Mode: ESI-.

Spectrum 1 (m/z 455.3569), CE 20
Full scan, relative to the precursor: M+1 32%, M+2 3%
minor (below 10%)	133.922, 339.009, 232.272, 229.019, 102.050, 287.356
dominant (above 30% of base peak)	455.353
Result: Best ion formula, uncertain: C30H47O3-. This ion alone may not settle the call. RT = 2.3 min

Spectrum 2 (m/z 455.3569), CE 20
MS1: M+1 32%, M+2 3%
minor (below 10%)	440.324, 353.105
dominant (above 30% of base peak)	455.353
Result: Best ion formula, uncertain: C30H47O3-. This ion alone may not settle the call. RT = 2.3 min

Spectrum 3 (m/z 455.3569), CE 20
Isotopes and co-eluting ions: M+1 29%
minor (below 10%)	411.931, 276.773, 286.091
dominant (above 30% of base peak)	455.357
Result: Best ion formula, uncertain: C30H47O3-. This ion alone may not settle the call. RT = 2.3 min

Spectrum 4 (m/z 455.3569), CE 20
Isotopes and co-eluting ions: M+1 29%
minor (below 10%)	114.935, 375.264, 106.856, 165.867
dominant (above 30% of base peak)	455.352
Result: The ion is C30H47O3-. A better scan would help confirm this. RT = 2.3 min

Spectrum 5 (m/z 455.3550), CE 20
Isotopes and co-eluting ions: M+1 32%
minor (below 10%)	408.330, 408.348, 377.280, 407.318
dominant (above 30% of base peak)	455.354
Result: Best ion formula, uncertain: C30H47O3-. A better scan would help confirm this. RT = 2.3 min

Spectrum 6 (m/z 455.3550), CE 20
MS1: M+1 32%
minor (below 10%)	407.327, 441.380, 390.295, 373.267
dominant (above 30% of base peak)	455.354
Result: The ion is C30H47O3-. A better scan would help confirm this. RT = 2.3 min

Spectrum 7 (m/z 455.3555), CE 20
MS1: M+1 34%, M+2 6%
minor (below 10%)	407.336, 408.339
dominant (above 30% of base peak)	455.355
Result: [M-H]- of C30H48O3; best candidate, uncertain: Oleanolic acid, CC1(C)CCC2(C(=O)O)CCC3(C)C(=CCC4C5(C)CCC(O)C(C)(C)C5CCC43C)C2C1. Likely class: Prenol lipids. Estimated probability 0.51. RT = 2.3 min.
Possible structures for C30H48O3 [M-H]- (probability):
Oleanolic acid, CC1(C)CCC2(C(=O)O)CCC3(C)C(=CCC4C5(C)CCC(O)C(C)(C)C5CCC43C)C2C1 (0.51)
Ursolic acid, CC1CCC2(C(=O)O)CCC3(C)C(=CCC4C5(C)CCC(O)C(C)(C)C5CCC43C)C2C1C (0.22)
Maprounic acid, CC1(C)CCC2(C(=O)O)CC=C3C(C)(CCC4C3(C)CCC3C(C)(C)C(O)CCC43C)C2C1 (0.07)
CC1CCC2(C(=O)O)CCC3(C)C(=CCC4C5(C)CC(O)CC(C)(C)C5CCC43C)C2C1C (0.04)
not listed (0.16)
Peak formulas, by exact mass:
455.355: precursor
407.336: C29H43O-

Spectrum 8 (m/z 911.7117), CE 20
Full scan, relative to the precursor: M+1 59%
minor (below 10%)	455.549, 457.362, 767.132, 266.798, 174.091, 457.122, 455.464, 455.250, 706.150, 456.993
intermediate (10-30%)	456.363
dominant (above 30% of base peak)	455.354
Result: Best ion formula, uncertain: C60H95O6-. Likely class: Prenol lipids. Estimated probability 0.87. RT = 2.3 min.
Peak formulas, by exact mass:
455.354: C30H47O3-

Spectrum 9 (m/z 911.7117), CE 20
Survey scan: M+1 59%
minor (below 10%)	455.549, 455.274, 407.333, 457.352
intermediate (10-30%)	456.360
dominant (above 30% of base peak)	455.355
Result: Best ion formula, uncertain: C60H95O6-. Likely class: Prenol lipids. Estimated probability 0.87. RT = 2.3 min.
Peak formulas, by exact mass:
455.355: C30H47O3-

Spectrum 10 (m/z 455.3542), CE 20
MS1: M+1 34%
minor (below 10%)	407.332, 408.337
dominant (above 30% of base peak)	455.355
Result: [M-H]- of C30H48O3; best candidate, uncertain: Oleanolic acid, CC1(C)CCC2(C(=O)O)CCC3(C)C(=CCC4C5(C)CCC(O)C(C)(C)C5CCC43C)C2C1. Likely class: Prenol lipids. Estimated probability 0.51. RT = 2.3 min.
Possible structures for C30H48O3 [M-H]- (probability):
Oleanolic acid, CC1(C)CCC2(C(=O)O)CCC3(C)C(=CCC4C5(C)CCC(O)C(C)(C)C5CCC43C)C2C1 (0.51)
Ursolic acid, CC1CCC2(C(=O)O)CCC3(C)C(=CCC4C5(C)CCC(O)C(C)(C)C5CCC43C)C2C1C (0.22)
Maprounic acid, CC1(C)CCC2(C(=O)O)CC=C3C(C)(CCC4C3(C)CCC3C(C)(C)C(O)CCC43C)C2C1 (0.07)
CC1CCC2(C(=O)O)CCC3(C)C(=CCC4C5(C)CC(O)CC(C)(C)C5CCC43C)C2C1C (0.04)
not listed (0.16)
Peak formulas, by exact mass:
455.355: precursor
407.332: C29H43O-

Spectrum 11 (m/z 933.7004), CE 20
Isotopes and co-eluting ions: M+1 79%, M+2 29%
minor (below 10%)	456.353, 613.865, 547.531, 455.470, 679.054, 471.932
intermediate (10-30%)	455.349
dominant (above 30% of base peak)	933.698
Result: Best ion formula, uncertain: C60H94NaO6-. This ion alone may not settle the call. Estimated probability 0.85. RT = 2.4 min.
Peak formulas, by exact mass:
933.698: precursor
547.531: C40H67-

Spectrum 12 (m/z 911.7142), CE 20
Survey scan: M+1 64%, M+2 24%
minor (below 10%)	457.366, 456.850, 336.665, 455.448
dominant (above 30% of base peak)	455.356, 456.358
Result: Best ion formula, uncertain: C60H95O6-. Likely class: Prenol lipids. Estimated probability 0.87. RT = 2.4 min.
Peak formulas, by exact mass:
457.366: C30H49O3-
455.356: C30H47O3-

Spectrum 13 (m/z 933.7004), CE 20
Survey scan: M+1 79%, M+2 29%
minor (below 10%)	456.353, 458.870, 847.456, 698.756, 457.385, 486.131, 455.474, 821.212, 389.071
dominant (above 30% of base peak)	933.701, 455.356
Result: Best ion formula, uncertain: C60H94NaO6-. This ion alone may not settle the call. Estimated probability 0.83. RT = 2.4 min

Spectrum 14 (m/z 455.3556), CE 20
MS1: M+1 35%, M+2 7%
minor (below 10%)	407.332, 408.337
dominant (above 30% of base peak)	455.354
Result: [M-H]- of C30H48O3; best candidate, uncertain: Oleanolic acid, CC1(C)CCC2(C(=O)O)CCC3(C)C(=CCC4C5(C)CCC(O)C(C)(C)C5CCC43C)C2C1. Likely class: Prenol lipids. Estimated probability 0.51. RT = 2.4 min.
Possible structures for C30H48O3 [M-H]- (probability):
Oleanolic acid, CC1(C)CCC2(C(=O)O)CCC3(C)C(=CCC4C5(C)CCC(O)C(C)(C)C5CCC43C)C2C1 (0.51)
Ursolic acid, CC1CCC2(C(=O)O)CCC3(C)C(=CCC4C5(C)CCC(O)C(C)(C)C5CCC43C)C2C1C (0.22)
Maprounic acid, CC1(C)CCC2(C(=O)O)CC=C3C(C)(CCC4C3(C)CCC3C(C)(C)C(O)CCC43C)C2C1 (0.07)
CC1CCC2(C(=O)O)CCC3(C)C(=CCC4C5(C)CC(O)CC(C)(C)C5CCC43C)C2C1C (0.04)
not listed (0.16)
Peak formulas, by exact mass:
455.354: precursor
407.332: C29H43O-

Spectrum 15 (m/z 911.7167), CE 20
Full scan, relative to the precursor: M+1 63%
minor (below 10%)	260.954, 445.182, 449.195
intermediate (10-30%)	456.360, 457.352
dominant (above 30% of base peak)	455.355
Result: Best ion formula, uncertain: C60H95O6-. Likely class: Prenol lipids. Estimated probability 0.87. RT = 2.4 min.
Peak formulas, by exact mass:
455.355: C30H47O3-

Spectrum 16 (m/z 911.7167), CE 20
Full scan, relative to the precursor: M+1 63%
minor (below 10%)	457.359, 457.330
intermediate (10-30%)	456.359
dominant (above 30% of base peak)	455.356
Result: Best ion formula, uncertain: C60H95O6-. Likely class: Prenol lipids. Estimated probability 0.87. RT = 2.4 min.
Peak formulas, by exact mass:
455.356: C30H47O3-

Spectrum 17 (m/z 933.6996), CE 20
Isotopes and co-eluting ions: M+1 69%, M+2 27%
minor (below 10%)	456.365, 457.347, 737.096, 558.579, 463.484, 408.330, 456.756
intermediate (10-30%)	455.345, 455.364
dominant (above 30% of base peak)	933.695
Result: Best ion formula, uncertain: C60H94NaO6-. This ion alone may not settle the call. RT = 2.4 min

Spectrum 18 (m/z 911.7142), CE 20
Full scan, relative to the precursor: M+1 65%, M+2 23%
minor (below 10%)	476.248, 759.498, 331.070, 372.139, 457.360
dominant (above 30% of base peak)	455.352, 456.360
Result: Best ion formula, uncertain: C60H95O6-. Likely class: Prenol lipids. Estimated probability 0.87. RT = 2.4 min.
Peak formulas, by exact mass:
455.352: C30H47O3-

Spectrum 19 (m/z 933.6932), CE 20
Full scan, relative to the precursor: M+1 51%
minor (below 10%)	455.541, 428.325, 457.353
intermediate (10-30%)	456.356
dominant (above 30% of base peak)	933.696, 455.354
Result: Best ion formula, uncertain: C60H94NaO6-. This ion alone may not settle the call. Estimated probability 0.85. RT = 2.4 min

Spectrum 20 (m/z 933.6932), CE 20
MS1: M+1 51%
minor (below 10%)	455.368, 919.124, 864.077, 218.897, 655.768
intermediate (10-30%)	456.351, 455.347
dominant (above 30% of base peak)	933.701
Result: Best ion formula, uncertain: C60H94NaO6-. This ion alone may not settle the call. Estimated probability 0.85. RT = 2.4 min.
Peak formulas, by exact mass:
933.701: precursor
455.347: C28H48NaO3-

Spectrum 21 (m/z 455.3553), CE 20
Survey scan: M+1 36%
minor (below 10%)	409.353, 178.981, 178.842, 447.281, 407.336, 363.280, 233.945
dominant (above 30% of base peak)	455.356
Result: Best ion formula, uncertain: C30H47O3-. This ion alone may not settle the call. RT = 2.4 min

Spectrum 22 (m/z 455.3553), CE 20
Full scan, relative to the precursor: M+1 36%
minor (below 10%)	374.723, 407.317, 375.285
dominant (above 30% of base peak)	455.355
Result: Best ion formula, uncertain: C30H47O3-. A better scan would help confirm this. RT = 2.4 min

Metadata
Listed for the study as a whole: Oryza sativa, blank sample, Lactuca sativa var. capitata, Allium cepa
MS platform: Waters Xevo G2 Q-Tof
Sample metadata: tissue: pericarp; organism: Diospyros kaki
Study: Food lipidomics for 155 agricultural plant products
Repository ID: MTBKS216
